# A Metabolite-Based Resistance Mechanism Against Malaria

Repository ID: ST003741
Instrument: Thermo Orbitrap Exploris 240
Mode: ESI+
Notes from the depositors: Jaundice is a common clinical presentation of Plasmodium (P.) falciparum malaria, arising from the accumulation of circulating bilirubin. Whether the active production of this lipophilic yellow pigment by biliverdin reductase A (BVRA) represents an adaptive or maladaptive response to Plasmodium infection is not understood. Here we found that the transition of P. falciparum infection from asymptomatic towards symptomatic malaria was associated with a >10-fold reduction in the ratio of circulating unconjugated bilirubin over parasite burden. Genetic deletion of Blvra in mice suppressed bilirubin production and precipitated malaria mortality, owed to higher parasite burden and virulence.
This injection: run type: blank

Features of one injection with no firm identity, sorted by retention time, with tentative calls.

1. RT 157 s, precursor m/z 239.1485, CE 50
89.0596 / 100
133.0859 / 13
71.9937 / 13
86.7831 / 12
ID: Tentatively pentaethylene glycol, OCCOCCOCCOCCOCCO (C10H22O6, [M+H]+). Estimated probability 0.54.
Possible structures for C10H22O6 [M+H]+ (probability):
- pentaethylene glycol, OCCOCCOCCOCCOCCO (0.54)
- something else (0.46)
Annotated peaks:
- 89.0596 C4H9O2+ (C6H14O4 lost)
- 133.0859 C6H13O3+ (C4H10O3 lost)

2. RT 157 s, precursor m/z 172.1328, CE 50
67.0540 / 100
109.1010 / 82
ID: The ion is C9H18NO2+. Estimated probability 1.00.
Annotated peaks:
- 67.0540 C5H7+ (C4H11NO2 lost)
- 109.1010 C8H13+ (CH5NO2 lost)

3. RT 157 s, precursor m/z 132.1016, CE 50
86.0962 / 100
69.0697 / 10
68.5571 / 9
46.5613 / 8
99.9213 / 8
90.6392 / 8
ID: Ion C6H14NO2+, likely [M+H]+ of C6H13NO2; structure open. Estimated probability 0.81.
Possible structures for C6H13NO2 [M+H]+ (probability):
- Isoleucine, CCC(C)C(N)C(=O)O (0.26)
- Leucine, CC(C)CC(N)C(=O)O (0.14)
- Norleucine, CCCCC(N)C(=O)O (0.04)
- something else (0.56)
Annotated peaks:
- 69.0697 C5H9+ (CH5NO2 lost)
- 86.0962 C5H12N+ (CH2O2 lost)

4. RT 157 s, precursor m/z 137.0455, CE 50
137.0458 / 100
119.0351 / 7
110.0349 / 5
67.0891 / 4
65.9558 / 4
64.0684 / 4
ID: Ion C5H5N4O+, likely [M+H]+ of C5H4N4O; structure open. Estimated probability 0.82.
Possible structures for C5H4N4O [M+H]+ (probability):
- Allopurinol, Oc1ncnc2n[nH]cc12 (0.32)
- Hypoxanthine, Oc1ncnc2nc[nH]c12 (0.17)
- 9-hydroxypurine, On1cnc2cncnc21 (0.08)
- something else (0.43)
Annotated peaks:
- 110.0349 C4H4N3O+ (HCN lost)
- 119.0351 C5H3N4+ (H2O lost)
- 137.0458 C5H5N4O+ precursor

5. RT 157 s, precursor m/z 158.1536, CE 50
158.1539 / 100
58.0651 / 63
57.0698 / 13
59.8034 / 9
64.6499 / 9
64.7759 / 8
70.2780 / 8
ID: Ion C9H20NO+, likely [M+H]+ of C9H19NO; structure open. This scan alone may not settle the call. Estimated probability 0.78.
Possible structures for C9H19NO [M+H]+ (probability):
- 2,2,6,6-Tetramethyl-4-piperidinol, CC1(C)CC(O)CC(C)(C)N1 (0.46)
- 2-amino-2,6-dimethylheptan-4-one, CC(C)CC(=O)CC(C)(C)N (0.04)
- 6-amino-3-methyloctan-4-one, CCC(N)CC(=O)C(C)CC (0.03)
- something else (0.47)
Annotated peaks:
- 57.0698 C4H9+ (C5H11NO lost)
- 58.0651 C3H8N+ (C6H12O lost)
- 158.1539 C9H20NO+ precursor

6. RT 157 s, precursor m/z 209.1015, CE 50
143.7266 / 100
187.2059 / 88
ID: Ion formula probably C8H17O6+. This scan alone may not settle the call. Some main peaks are unassigned, so the spectrum may be mixed.

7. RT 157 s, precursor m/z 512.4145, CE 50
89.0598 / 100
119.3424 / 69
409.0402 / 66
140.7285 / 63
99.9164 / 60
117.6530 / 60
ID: The ion is C26H58NO8+. This scan alone may not settle the call. Some main peaks are unassigned, so the spectrum may be mixed.

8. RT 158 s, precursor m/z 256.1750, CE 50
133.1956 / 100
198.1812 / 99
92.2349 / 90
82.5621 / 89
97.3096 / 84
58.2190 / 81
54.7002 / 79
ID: The ion is C10H26NO6+. Another ion of the same compound would help confirm this. Some main peaks are unassigned, so the spectrum may be mixed.
